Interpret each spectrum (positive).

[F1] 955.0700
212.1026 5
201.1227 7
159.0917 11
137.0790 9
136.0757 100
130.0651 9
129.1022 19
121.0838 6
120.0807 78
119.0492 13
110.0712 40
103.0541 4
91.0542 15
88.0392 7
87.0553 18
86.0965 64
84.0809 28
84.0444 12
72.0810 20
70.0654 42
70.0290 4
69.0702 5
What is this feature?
By mass alone: 159.0917 C10H11N2+, 136.0757 C8H10NO+, 130.0651 C9H8N+, 129.1022 C6H13N2O+, 120.0807 C8H10N+, 110.0712 C5H8N3+, 91.0542 C7H7+, 88.0392 C3H6NO2+, 87.0553 C3H7N2O+, 86.0965 C5H12N+, 84.0809 C5H10N+, 84.0444 C4H6NO+, 72.0810 C4H10N+, 70.0654 C4H8N+, 69.0702 C5H9+. Often a marker: 136.0757 (tyrosine immonium), 120.0807 (phenylalanine immonium), 110.0712 (histidine immonium); isomers are possible. RT 4.5 min.

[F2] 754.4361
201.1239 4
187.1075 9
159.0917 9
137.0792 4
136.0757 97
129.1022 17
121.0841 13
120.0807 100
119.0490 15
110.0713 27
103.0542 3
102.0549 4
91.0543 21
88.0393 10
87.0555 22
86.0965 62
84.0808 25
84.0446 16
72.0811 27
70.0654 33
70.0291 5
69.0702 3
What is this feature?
By mass alone: 159.0917 C10H11N2+, 136.0757 C8H10NO+, 129.1022 C6H13N2O+, 120.0807 C8H10N+, 110.0713 C5H8N3+, 91.0543 C7H7+, 88.0393 C3H6NO2+, 87.0555 C3H7N2O+, 86.0965 C5H12N+, 84.0808 C5H10N+, 84.0446 C4H6NO+, 72.0811 C4H10N+, 70.0654 C4H8N+. Often a marker: 136.0757 (tyrosine immonium), 120.0807 (phenylalanine immonium), 110.0713 (histidine immonium); isomers are possible. RT 4.5 min.

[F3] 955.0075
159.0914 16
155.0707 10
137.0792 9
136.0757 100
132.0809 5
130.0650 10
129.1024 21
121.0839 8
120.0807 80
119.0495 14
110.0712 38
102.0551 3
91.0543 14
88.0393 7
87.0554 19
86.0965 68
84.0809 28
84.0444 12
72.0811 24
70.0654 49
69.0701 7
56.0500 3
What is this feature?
By mass alone: 159.0914 C10H11N2+, 155.0707 C8H11O3+, 136.0757 C8H10NO+, 132.0809 C9H10N+, 130.0650 C9H8N+, 129.1024 C6H13N2O+, 120.0807 C8H10N+, 110.0712 C5H8N3+, 91.0543 C7H7+, 88.0393 C3H6NO2+, 87.0554 C3H7N2O+, 86.0965 C5H12N+, 84.0809 C5H10N+, 84.0444 C4H6NO+, 72.0811 C4H10N+, 70.0654 C4H8N+, 69.0701 C5H9+. Often a marker: 159.0914 (tryptophan immonium), 136.0757 (tyrosine immonium), 120.0807 (phenylalanine immonium); isomers are possible. RT 4.8 min.

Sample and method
Sample origin: Homo sapiens
Instrument: Q Exactive
Preparation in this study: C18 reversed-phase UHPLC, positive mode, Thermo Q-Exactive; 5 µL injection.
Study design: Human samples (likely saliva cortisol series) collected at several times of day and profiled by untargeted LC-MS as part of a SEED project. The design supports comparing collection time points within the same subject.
Time: 19:00
Method: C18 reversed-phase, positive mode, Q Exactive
Data set: SEED - - part 1 Jan 2018
Accession: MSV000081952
